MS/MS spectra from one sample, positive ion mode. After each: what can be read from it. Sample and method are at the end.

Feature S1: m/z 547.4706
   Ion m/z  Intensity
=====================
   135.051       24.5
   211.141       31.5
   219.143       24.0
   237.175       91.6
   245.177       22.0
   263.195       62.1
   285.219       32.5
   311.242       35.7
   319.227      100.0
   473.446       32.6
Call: The ion is C35H63O4+. This scan alone may not settle the call. tR 69.3 min.

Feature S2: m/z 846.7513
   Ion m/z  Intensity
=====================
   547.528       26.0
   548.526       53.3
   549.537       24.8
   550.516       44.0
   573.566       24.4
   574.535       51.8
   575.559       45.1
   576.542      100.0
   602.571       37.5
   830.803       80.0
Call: The ion is C53H100NO6+. This scan alone may not settle the call. tR 69.3 min.

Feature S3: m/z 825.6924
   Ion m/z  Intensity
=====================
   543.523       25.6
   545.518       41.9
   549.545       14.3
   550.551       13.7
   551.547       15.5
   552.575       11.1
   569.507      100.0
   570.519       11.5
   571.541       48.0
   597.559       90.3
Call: Best ion formula, uncertain: C51H94NaO6+. This scan alone may not settle the call. tR 69.3 min.

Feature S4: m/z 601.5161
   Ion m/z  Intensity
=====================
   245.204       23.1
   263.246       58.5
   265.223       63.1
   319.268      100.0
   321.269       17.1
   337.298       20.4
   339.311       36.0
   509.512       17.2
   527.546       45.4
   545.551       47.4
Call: Best ion formula, uncertain: C39H69O4+. This scan alone may not settle the call. Some main peaks are unassigned, so the spectrum may be mixed. tR 69.5 min.

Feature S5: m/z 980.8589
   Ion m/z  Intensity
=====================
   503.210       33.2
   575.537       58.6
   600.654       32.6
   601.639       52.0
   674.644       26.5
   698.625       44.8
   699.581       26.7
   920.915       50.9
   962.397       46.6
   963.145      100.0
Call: Best ion formula, uncertain: C63H114NO6+. tR 69.5 min.

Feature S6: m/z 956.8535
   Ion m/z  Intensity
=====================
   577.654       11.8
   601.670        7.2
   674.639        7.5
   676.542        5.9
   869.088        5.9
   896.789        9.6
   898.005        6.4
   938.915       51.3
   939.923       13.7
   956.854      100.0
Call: Best ion formula, uncertain: C61H112NO6+. What was isolated is the M+2 isotope of that ion. tR 69.5 min.

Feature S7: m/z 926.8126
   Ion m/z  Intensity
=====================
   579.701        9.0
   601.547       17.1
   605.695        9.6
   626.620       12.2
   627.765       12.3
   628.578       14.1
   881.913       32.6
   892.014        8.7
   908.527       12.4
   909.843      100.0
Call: Best ion formula, uncertain: C59H108NO6+. Some main peaks are unassigned, so the spectrum may be mixed. tR 69.6 min.

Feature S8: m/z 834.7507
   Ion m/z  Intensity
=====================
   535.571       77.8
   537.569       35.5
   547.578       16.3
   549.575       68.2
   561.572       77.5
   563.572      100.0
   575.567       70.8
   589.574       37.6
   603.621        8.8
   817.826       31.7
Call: The ion is C52H100NO6+. This scan alone may not settle the call. tR 69.6 min.

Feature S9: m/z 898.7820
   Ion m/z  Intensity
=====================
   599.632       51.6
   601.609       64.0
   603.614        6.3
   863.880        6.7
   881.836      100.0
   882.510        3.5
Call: Best ion formula, uncertain: C57H104NO6+. tR 69.6 min.

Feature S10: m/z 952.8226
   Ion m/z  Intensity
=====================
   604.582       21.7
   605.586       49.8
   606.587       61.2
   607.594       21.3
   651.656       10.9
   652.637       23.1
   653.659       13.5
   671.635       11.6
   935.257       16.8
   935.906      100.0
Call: Best ion formula, uncertain: C61H108NO6+. What was isolated is the M+2 isotope of that ion. tR 69.8 min.

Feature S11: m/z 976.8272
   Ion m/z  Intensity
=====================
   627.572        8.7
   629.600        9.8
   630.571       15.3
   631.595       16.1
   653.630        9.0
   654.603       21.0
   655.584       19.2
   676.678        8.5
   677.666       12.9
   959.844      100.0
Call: Best ion formula, uncertain: C63H110NO6+. Some main peaks are unassigned, so the spectrum may be mixed. tR 69.8 min.

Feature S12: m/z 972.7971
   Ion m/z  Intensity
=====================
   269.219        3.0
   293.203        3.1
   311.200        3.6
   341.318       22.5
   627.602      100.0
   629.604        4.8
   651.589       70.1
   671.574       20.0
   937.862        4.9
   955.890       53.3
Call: The ion is C63H106NO6+. This scan alone may not settle the call. tR 69.8 min.

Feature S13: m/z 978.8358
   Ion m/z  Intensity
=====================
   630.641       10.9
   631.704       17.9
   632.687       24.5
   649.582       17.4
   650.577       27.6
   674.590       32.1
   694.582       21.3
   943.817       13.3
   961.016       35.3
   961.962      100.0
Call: Best ion formula, uncertain: C63H110NO6+. What was isolated is the M+2 isotope of that ion. tR 69.9 min.

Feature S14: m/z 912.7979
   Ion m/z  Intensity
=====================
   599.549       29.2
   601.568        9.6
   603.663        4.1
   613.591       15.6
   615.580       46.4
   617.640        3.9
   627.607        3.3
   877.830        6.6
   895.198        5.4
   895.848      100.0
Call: Best ion formula, uncertain: C58H106NO6+. Some main peaks are unassigned, so the spectrum may be mixed. tR 69.9 min.

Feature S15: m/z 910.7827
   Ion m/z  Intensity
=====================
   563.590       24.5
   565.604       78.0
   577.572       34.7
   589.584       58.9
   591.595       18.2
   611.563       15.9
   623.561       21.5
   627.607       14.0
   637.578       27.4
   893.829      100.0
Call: Best ion formula, uncertain: C58H104NO6+. tR 69.9 min.

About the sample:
Species: Mus musculus
Mass spectrometer: LTQ Orbitrap Velos Pro
Study design: Lipidomics of mouse lung after infection with wild-type or mutant H7N9 influenza virus, compared with mock inoculation. Lungs were collected at 1, 2, 4 and 7 days after infection with about 5 biological replicates per group.
Preparation in this study: Lung homogenized in ammonium bicarbonate; MPLEx chloroform/methanol extraction, lipid (organic) phase analysed by LC-MS/MS on LTQ Orbitrap Velos Pro, positive mode.
Material: lung
Method: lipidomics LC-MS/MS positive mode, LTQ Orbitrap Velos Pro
Time: 2 days
Dataset: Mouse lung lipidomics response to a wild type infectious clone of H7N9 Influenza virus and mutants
